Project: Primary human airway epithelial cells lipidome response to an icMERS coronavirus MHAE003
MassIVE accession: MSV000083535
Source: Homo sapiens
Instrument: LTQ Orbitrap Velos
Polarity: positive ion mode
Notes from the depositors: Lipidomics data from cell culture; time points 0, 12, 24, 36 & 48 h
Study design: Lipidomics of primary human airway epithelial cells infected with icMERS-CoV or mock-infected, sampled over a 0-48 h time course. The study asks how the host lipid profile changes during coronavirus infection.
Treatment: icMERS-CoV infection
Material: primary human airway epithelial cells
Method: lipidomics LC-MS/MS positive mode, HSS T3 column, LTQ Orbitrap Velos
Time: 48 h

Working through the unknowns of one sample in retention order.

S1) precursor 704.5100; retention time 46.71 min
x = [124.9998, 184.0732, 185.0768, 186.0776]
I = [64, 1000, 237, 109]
Candidate ion formulas, none certain: C33H76N3O8P2+, score 0.09.

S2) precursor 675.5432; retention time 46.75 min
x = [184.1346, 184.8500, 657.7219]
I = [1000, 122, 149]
Best ion formula, uncertain: C37H76N2O6P+. This scan alone may not settle the call.

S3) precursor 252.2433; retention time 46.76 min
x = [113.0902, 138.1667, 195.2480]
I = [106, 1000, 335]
The ion is C15H30N3+. This scan alone may not settle the call. Some main peaks are unassigned, so the spectrum may be mixed.

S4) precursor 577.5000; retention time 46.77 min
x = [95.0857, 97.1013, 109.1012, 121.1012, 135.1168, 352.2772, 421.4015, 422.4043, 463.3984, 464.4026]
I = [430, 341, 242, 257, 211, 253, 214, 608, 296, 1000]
Low-mass fragments fit 135.1168 C10H15+, 121.1012 C9H13+, 109.1012 C8H13+, 97.1013 C7H13+, 95.0857 C7H11+.

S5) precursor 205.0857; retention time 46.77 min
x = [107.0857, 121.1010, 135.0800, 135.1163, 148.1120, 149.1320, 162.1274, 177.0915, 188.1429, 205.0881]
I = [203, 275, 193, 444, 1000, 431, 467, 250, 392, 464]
Best ion formula, uncertain: C12H13O3+. The call may need more than this one scan.

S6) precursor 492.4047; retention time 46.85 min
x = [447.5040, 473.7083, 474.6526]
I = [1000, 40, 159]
Best ion formula, uncertain: C30H54NO4+. This scan alone may not settle the call. Some main peaks are unassigned, so the spectrum may be mixed.

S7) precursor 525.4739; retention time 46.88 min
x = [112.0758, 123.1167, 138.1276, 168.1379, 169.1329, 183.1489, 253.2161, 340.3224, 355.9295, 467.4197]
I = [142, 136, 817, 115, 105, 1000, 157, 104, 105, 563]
Low-mass fragments fit 138.1276 C9H16N+, 123.1167 C9H15+. Candidate ion formulas, none certain: C30H61N4O3+, score 0.11.

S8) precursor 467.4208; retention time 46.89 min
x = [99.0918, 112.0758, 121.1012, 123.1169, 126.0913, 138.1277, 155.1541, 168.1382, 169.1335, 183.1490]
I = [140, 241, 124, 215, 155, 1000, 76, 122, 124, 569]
label = ["C5H11N2+", "C6H10NO+", "C9H13+", "C9H15+", "C7H12NO+", "C9H16N+", "C9H19N2+", "C10H18NO+", "C9H17N2O+", "C10H19N2O+"]
C28H55N2O3+; most likely C28H54N2O3 as [M+H]+. No structure assigned. Likely class: Fatty Acyls. Estimated probability 0.86.

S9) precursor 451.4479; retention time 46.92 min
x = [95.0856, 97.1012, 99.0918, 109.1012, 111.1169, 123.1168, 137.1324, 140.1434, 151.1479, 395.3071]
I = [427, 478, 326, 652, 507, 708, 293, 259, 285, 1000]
Low-mass fragments fit 151.1479 C11H19+, 140.1434 C9H18N+, 137.1324 C10H17+, 123.1168 C9H15+, 111.1169 C8H15+, 109.1012 C8H13+, 99.0918 C5H11N2+, 97.1012 C7H13+, 95.0856 C7H11+.

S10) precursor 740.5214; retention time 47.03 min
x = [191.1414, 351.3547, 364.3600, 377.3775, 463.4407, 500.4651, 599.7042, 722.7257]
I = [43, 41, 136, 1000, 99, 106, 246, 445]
label = ["", "", "C24H46NO+", "C26H49O+", "", "C30H62NO4+", "", ""]
A weak lead: PA 38:5, C41H71O8P, [M+NH4]+. Estimated probability 0.58.

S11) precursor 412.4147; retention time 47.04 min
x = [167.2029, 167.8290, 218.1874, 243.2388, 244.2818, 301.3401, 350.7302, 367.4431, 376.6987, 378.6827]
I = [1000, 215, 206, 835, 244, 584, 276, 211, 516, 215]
Best ion formula, uncertain: C26H54NO2+. Some main peaks are unassigned, so the spectrum may be mixed.

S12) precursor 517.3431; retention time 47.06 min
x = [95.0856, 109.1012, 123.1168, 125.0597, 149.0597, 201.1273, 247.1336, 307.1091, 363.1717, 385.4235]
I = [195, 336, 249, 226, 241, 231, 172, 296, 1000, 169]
Low-mass fragments fit 123.1168 C9H15+, 109.1012 C8H13+, 95.0856 C7H11+.

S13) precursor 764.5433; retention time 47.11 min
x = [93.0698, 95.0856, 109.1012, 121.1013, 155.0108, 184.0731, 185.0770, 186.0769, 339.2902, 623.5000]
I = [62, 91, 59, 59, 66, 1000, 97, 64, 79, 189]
label = ["C7H9+", "C7H11+", "C8H13+", "C9H13+", "C3H8O5P+", "C5H15NO4P+", "", "", "C21H39O3+", "C34H72O7P+ (loss of C6H7NO3)"]
Best ion formula, uncertain: C40H79NO10P+. This scan alone may not settle the call. Estimated probability 0.65.

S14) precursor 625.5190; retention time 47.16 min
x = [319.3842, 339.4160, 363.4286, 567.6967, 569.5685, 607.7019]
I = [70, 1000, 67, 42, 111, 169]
The ion is C41H69O4+. This scan alone may not settle the call. Some main peaks are unassigned, so the spectrum may be mixed.

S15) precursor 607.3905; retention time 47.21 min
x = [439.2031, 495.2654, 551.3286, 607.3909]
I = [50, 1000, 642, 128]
label = ["C26H32O4P+ (loss of C12H24)", "C30H40O4P+ (loss of C8H16)", "C34H48O4P+ (loss of C4H8)", "precursor"]
Best ion formula, uncertain: C38H56O4P+. Estimated probability 0.70.
Candidates for C38H55O4P [M+H]+, with the chance of each: CC(C)(C)c1ccc(OP(=O)(Oc2ccc(C(C)(C)C)cc2C(C)(C)C)Oc2ccc(C(C)(C)C)cc2C(C)(C)C)cc1 (in silico) 0.14; something else 0.86

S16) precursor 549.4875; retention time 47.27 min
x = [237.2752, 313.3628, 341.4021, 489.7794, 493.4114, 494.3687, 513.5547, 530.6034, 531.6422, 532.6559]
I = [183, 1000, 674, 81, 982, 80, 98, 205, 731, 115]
The ion is C35H65O4+. This scan alone may not settle the call.

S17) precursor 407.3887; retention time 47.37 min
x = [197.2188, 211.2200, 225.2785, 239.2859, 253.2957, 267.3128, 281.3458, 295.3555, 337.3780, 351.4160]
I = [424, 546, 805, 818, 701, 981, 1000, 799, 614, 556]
The ion is C27H51O2+. This scan alone may not settle the call. Some main peaks are unassigned, so the spectrum may be mixed.

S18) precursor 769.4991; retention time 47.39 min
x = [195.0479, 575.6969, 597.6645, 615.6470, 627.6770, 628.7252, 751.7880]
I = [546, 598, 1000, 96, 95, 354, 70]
Best ion formula, uncertain: C42H74O10P+. Some main peaks are unassigned, so the spectrum may be mixed.

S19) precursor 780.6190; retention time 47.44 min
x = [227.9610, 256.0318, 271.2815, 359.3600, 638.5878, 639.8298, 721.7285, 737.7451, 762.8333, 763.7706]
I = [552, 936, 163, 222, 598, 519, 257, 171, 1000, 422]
The ion is C42H86NO11+. This scan alone may not settle the call. Some main peaks are unassigned, so the spectrum may be mixed.

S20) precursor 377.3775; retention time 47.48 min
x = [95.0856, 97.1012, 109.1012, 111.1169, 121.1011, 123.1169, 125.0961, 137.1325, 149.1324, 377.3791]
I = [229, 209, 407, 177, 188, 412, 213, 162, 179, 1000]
label = ["C7H11+", "C7H13+", "C8H13+", "C8H15+", "C9H13+", "C9H15+", "C8H13O+", "C10H17+", "C11H17+", "precursor"]
Best ion formula, uncertain: C26H49O+. This scan alone may not settle the call. Estimated probability 0.76.

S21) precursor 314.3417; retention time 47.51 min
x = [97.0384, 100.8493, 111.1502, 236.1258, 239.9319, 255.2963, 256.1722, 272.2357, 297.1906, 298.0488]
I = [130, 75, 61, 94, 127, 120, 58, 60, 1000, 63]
Best ion formula, uncertain: C20H44NO+. This scan alone may not settle the call. Some main peaks are unassigned, so the spectrum may be mixed.

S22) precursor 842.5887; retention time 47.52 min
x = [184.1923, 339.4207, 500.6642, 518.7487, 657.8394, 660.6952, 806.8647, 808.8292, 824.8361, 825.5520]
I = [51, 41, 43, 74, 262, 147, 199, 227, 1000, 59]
Best ion formula, uncertain: C46H85NO10P+. This scan alone may not settle the call. Some main peaks are unassigned, so the spectrum may be mixed.

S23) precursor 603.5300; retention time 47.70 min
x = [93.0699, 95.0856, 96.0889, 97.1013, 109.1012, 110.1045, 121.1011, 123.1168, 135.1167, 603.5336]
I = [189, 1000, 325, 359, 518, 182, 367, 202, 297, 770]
label = ["C7H9+", "C7H11+", "", "C7H13+", "C8H13+", "", "C9H13+", "C9H15+", "C10H15+", "precursor"]
C39H71O4+; most likely C39H72O5 as [M+H-H2O]+. No structure assigned. Likely class: Glycerolipids. Estimated probability 0.87.

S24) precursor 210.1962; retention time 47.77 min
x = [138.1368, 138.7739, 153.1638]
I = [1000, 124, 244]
The ion is C12H24N3+. This scan alone may not settle the call. Some main peaks are unassigned, so the spectrum may be mixed.

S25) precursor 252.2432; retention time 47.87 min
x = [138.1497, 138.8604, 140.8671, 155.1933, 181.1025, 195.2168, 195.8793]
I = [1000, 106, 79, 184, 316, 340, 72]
The ion is C15H30N3+. This scan alone may not settle the call. Some main peaks are unassigned, so the spectrum may be mixed.

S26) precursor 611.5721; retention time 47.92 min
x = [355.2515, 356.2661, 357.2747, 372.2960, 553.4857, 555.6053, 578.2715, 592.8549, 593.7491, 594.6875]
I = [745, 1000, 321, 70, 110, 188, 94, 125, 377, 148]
Reads as siloxane background ion. This scan alone may not settle the call. Estimated probability 0.93.

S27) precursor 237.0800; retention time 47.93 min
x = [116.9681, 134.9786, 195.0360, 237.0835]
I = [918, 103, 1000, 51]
Likely calcium adduct ion: CaC8H21O3S+. Estimated probability 0.93.

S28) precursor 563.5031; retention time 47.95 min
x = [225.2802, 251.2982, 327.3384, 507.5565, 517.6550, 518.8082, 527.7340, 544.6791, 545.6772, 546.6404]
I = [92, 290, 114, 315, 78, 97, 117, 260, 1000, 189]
The ion is C36H67O4+. This scan alone may not settle the call.

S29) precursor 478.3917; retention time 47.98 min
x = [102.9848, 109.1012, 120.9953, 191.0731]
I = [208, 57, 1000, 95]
Low-mass fragments fit 109.1012 C8H13+. Candidate ion formulas, none certain: C26H56NO4S+, score 0.20.

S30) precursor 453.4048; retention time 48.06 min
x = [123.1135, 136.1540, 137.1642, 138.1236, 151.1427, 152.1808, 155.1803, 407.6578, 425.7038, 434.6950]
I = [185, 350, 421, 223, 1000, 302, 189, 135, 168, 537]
The ion is C27H53N2O3+. This scan alone may not settle the call. Some main peaks are unassigned, so the spectrum may be mixed.

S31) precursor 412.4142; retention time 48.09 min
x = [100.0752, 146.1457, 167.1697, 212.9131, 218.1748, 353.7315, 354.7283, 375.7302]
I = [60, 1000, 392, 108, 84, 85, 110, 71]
Best ion formula, uncertain: C26H54NO2+. Some main peaks are unassigned, so the spectrum may be mixed.

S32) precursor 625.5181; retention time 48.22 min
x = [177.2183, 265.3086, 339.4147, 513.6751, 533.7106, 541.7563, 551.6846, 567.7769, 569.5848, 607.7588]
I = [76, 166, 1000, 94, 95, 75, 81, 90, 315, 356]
The ion is C41H69O4+. This scan alone may not settle the call.

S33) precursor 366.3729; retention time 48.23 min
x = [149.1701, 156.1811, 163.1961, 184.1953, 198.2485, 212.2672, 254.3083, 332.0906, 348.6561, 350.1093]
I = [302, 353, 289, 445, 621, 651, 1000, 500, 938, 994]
The ion is C24H48NO+. This scan alone may not settle the call. Some main peaks are unassigned, so the spectrum may be mixed.

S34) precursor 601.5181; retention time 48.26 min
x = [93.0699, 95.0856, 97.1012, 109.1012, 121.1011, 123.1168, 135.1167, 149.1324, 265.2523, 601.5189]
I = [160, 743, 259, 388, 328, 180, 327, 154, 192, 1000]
label = ["C7H9+", "C7H11+", "C7H13+", "C8H13+", "C9H13+", "C9H15+", "C10H15+", "C11H17+", "C18H33O+", "precursor"]
C39H69O4+; most likely C39H70O5 as [M+H-H2O]+. No structure assigned. Estimated probability 0.83.
